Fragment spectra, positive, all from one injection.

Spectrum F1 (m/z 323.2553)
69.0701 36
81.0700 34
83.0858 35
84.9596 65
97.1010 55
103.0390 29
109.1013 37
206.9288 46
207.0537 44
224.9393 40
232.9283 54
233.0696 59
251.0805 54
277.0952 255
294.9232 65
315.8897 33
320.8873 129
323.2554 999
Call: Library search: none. No formula scored well. Small ions: 109.1013 C8H13+, 103.0390 C4H7O3+, 97.1010 C7H13+, 83.0858 C6H11+, 81.0700 C6H9+, 69.0701 C5H9+. Retention 0.1 min.

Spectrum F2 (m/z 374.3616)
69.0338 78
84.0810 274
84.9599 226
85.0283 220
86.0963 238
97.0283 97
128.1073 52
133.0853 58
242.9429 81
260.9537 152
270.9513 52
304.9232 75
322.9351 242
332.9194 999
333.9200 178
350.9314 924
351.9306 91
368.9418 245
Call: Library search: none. No formula scored well. Small ions: 128.1073 C7H14NO+, 86.0963 C5H12N+, 85.0283 C4H5O2+, 84.0810 C5H10N+, 69.0338 C4H5O+. Possible markers: 86.0963 (leucine or isoleucine immonium), 84.0810 (lysine or pipecolate immonium). Retention 0.2 min.

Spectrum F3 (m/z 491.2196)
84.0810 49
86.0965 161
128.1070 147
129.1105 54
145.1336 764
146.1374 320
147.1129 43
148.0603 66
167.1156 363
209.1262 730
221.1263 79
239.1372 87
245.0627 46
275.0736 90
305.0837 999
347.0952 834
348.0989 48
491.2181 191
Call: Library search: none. No formula scored well. Losses from the precursor: C12H20O10 to 167.1156. Small ions: 86.0965 C5H12N+. Possible markers: 86.0965 (leucine or isoleucine immonium). Retention 0.3 min.

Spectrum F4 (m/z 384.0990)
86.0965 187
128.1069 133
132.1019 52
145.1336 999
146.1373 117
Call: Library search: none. No formula scored well. Small ions: 145.1336 C7H17N2O+, 86.0965 C5H12N+. Possible markers: 86.0965 (leucine or isoleucine immonium). Retention 0.3 min.

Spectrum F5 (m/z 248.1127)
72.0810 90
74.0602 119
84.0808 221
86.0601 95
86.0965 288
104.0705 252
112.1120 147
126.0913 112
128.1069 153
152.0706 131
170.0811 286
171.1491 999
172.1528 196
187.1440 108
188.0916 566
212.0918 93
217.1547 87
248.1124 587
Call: Ion formula probably C10H18NO6+. Retention 0.4 min.
Fragment ions: m/z 72.0810 C4H10N+; m/z 74.0602 C3H8NO+; m/z 84.0808 C5H10N+; m/z 86.0601 C4H8NO+; m/z 86.0965 C5H12N+; m/z 104.0705 C4H10NO2+; m/z 112.1120 C7H14N+; m/z 126.0913 C7H12NO+; m/z 128.1069 C7H14NO+; m/z 152.0706 C8H10NO2+ (C2H8O4 lost); m/z 170.0811 C8H12NO3+ (C2H6O3 lost); m/z 188.0916 C8H14NO4+ (C2H4O2 lost); m/z 212.0918 C10H14NO4+ (2 H2O lost); m/z 248.1124 C10H18NO6+ precursor

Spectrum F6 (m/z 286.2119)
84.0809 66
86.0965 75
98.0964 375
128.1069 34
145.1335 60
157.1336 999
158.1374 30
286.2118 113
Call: C14H28N3O3+; most likely C14H27N3O3 as [M+H]+. No structure assigned. Retention 0.4 min.
Fragment ions: m/z 84.0809 C5H10N+; m/z 86.0965 C5H12N+; m/z 98.0964 C6H12N+; m/z 145.1335 C7H17N2O+; m/z 157.1336 C8H17N2O+; m/z 286.2118 C14H28N3O3+ precursor

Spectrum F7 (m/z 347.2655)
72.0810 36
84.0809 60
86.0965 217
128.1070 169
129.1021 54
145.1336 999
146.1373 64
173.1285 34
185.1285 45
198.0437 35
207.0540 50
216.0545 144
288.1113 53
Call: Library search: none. No formula scored well. Small ions: 86.0965 C5H12N+, 84.0809 C5H10N+. Possible markers: 86.0965 (leucine or isoleucine immonium). Retention 0.4 min.

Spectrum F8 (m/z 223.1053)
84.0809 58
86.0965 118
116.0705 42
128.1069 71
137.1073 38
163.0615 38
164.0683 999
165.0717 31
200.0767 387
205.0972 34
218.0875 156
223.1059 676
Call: Ion formula probably C9H16N2NaO3+. This ion alone may not settle the call. Retention 0.4 min.
Fragment ions: m/z 84.0809 C5H10N+; m/z 86.0965 C5H12N+; m/z 116.0705 C5H10NO2+; m/z 128.1069 C7H14NO+ (C2H2NNaO2 lost); m/z 164.0683 C7H11NNaO2+ (C2H5NO lost); m/z 223.1059 C9H16N2NaO3+ precursor

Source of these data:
Organism: Homo sapiens
Mass spectrometer: Q Exactive
Study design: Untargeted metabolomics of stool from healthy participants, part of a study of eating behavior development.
This injection: extract: ethanol-water (9:1); method: C18 RP-UHPLC, Q Exactive, positive mode; material: stool; clinical group: healthy
Dataset: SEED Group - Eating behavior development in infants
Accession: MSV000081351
